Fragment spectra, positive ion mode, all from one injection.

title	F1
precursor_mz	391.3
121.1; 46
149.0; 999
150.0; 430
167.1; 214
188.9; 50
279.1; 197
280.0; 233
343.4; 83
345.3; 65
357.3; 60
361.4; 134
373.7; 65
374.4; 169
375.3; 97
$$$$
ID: Ion formula probably C24H39O4+.

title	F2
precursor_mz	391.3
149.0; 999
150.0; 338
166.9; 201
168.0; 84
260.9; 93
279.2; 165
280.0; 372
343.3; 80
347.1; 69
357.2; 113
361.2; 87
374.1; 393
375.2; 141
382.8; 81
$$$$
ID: Ion formula probably C24H39O4+.

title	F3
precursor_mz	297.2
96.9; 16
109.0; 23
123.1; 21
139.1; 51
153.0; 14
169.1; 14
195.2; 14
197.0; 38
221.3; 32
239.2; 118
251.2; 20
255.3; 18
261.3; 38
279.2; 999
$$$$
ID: Likely formula C18H32O3 ([M+H]+, ion C18H33O3+). Estimated probability 0.70.

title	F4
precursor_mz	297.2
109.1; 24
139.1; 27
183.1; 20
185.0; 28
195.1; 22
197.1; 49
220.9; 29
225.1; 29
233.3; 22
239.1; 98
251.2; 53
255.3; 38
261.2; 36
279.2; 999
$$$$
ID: Ion formula probably C18H33O3+. Estimated probability 0.81.

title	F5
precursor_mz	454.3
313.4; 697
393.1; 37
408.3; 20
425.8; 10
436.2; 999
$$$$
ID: Ion formula probably C21H45NO7P+.

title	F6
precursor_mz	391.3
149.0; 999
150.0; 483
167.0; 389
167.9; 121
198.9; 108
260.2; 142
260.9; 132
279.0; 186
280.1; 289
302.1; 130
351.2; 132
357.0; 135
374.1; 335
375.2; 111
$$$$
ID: Ion formula probably C24H39O4+.

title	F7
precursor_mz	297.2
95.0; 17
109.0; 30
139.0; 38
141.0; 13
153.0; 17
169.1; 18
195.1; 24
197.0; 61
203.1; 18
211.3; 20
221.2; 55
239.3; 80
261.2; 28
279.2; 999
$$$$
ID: Composition C18H33O3+; not identified further. A better scan would help confirm this.

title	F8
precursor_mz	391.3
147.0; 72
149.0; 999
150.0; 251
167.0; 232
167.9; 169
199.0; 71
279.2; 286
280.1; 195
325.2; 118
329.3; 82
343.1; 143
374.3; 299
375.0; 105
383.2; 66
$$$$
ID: Ion formula probably C24H39O4+.

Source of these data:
MS platform: LTQ-FT
